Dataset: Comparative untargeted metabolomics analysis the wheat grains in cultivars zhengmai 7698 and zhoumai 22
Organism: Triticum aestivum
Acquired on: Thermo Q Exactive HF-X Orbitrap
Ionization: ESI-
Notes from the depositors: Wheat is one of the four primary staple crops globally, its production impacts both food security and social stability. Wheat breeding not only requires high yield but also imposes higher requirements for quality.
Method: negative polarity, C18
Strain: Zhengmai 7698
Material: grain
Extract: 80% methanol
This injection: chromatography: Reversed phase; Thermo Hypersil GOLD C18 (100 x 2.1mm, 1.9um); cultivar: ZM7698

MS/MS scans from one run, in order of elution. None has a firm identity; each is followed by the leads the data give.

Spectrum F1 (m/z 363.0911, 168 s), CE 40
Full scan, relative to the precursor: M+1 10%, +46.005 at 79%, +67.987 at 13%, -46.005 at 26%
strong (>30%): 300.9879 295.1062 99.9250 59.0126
The ion is C12H20NaO11-. This ion alone may not settle the call. Some main peaks are unassigned, so the spectrum may be mixed.

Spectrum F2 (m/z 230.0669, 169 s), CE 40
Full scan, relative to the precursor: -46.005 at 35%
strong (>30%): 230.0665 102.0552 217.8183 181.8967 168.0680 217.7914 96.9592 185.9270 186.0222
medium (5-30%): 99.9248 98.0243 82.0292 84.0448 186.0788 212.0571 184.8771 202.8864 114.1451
Best ion formula, uncertain: C9H12NO6-.

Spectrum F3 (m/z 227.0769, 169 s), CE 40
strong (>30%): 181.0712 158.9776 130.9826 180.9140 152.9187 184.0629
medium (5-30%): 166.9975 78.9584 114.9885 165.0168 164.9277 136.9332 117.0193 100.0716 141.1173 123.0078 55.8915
The ion is C7H15O8-. This scan alone may not settle the call. Some main peaks are unassigned, so the spectrum may be mixed. The spectrum may be mixed.

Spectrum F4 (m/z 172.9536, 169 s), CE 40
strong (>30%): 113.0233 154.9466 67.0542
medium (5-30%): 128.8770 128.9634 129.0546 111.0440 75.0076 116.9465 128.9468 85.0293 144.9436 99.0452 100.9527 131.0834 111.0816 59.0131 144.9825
Formula: undetermined. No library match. The spectrum may be mixed.

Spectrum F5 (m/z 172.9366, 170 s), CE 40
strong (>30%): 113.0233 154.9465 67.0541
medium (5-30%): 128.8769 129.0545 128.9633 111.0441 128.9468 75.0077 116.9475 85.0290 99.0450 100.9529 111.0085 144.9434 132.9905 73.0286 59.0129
Formula: undetermined. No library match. The spectrum may be mixed.

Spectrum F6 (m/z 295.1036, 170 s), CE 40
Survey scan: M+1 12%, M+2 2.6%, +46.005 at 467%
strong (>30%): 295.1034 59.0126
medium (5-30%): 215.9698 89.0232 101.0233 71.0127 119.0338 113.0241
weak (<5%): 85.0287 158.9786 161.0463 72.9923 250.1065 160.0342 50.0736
Formula: undetermined. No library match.

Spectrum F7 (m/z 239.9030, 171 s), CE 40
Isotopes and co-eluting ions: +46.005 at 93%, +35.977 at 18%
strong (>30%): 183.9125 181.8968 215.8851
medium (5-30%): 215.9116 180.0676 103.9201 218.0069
Reads as inorganic or metal-containing ion. (p = 0.80)

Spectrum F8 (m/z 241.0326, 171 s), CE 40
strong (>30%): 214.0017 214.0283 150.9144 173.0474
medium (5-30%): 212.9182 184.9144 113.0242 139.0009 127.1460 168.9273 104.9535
Best ion formula, uncertain: C8H10NaO7-. This ion alone may not settle the call. Some main peaks are unassigned, so the spectrum may be mixed. The spectrum may be mixed.

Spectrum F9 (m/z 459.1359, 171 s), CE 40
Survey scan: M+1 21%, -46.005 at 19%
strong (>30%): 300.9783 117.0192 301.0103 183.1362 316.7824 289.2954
Best ion formula, uncertain: C16H27O15-. This scan alone may not settle the call. Some main peaks are unassigned, so the spectrum may be mixed.

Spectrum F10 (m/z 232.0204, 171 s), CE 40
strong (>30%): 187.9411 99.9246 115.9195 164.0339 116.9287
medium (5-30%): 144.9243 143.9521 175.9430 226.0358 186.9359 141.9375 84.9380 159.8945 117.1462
Reads as inorganic or metal-containing ion. (p = 0.80) The spectrum may be mixed.

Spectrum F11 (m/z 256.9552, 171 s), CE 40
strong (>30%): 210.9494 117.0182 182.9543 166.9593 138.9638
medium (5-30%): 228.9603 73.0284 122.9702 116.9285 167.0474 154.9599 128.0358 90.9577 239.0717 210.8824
Reads as inorganic or metal-containing ion. (p = 0.80) The spectrum may be mixed.

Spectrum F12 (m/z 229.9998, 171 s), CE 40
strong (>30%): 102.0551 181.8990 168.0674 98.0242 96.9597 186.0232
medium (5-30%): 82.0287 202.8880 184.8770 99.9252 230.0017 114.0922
Formula: undetermined. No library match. The spectrum may be mixed.

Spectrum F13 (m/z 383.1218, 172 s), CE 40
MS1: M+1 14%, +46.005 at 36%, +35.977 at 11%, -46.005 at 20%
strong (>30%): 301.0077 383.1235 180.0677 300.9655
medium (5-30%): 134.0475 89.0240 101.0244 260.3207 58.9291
Formula: undetermined. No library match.

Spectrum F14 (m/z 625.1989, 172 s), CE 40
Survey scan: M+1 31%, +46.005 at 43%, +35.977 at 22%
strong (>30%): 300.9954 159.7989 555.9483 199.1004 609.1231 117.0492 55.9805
Best ion formula, uncertain: C25H37O18-. This scan alone may not settle the call. Some main peaks are unassigned, so the spectrum may be mixed.

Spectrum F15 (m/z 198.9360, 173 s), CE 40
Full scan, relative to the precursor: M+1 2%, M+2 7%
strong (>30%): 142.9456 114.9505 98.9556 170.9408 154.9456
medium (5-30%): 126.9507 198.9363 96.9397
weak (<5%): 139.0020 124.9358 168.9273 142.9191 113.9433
Reads as inorganic or metal-containing ion. (p = 0.80)

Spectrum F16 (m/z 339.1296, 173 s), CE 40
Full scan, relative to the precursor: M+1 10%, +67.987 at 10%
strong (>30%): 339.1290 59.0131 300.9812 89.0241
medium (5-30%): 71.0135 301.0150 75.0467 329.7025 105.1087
The ion is C13H23O10-.

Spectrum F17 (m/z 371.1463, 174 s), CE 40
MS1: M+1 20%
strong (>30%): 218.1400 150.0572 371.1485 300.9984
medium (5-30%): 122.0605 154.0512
Ion C16H23N2O8-, likely [M-H]- of C16H24N2O8; structure open. This scan alone may not settle the call. (p = 0.80).
Candidates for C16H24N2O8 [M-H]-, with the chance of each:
CC(=O)NC1C(OCc2cnc(C)c(O)c2CO)OC(CO)C(O)C1O: 36%
CC(=O)NC1C(OCc2c(CO)cnc(C)c2O)OC(CO)C(O)C1O: 11%
other: 53%
Peak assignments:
218.1400 C13H18N2O-•
122.0605 C7H8NO-

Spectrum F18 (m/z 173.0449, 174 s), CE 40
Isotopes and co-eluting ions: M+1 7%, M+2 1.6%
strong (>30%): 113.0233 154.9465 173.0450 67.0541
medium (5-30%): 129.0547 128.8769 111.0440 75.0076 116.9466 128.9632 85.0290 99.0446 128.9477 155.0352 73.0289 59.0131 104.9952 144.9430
Best ion formula, uncertain: C7H9O5-. (p = 0.83).
Peak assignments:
173.0450 precursor
129.0547 C6H9O3- (CO2 lost)
113.0233 C5H5O3- (C2H4O2 lost)
111.0440 C6H7O2- (CH2O3 lost)
99.0446 C5H7O2- (C2H2O3 lost)
85.0290 C4H5O2- (C3H4O3 lost)
75.0076 C2H3O3- (C5H6O2 lost)
73.0289 C3H5O2- (C4H4O3 lost)
67.0541 C5H7- (C2H2O5 lost)
59.0131 C2H3O2- (C5H6O3 lost)

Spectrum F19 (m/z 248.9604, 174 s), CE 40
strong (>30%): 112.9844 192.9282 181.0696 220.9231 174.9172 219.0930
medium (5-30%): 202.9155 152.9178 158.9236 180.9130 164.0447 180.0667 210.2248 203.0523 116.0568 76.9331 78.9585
Reads as inorganic or metal-containing ion. (p = 0.80) The spectrum may be mixed.

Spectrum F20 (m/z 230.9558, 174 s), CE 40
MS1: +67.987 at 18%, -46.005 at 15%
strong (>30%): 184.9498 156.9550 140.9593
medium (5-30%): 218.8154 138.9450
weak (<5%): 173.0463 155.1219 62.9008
Reads as inorganic or metal-containing ion. (p = 0.80)

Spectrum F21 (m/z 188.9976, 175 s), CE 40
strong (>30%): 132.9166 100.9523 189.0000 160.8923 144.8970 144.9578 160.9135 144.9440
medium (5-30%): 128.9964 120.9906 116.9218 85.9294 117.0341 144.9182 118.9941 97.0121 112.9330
Reads as inorganic or metal-containing ion. (p = 0.80) The spectrum may be mixed.

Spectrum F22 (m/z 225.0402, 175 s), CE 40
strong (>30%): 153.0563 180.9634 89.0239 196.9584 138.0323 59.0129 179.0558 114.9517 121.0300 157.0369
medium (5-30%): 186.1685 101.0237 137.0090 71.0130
Best ion formula, uncertain: C10H9O6-. This spectrum alone may not be enough to confirm it. The spectrum may be mixed.

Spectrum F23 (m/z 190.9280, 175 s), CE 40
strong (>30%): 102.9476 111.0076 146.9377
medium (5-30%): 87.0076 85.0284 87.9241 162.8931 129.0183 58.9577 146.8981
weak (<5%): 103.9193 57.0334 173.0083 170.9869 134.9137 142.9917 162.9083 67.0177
Reads as inorganic or metal-containing ion. (p = 0.80) The spectrum may be mixed.

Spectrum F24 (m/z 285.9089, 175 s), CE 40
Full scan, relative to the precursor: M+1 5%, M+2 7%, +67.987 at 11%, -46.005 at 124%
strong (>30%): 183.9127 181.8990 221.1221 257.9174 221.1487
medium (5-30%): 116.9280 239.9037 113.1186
Reads as inorganic or metal-containing ion. This scan alone may not settle the call. (p = 0.78)

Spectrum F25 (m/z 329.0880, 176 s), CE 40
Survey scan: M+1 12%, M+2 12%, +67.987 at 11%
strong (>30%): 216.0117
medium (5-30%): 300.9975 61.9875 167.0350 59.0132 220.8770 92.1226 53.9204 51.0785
Precursor loses C6H10O5 to 167.0350. Candidate ion formulas, none certain: C8H18N4O8P- (score 0.08, explains 44%). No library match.
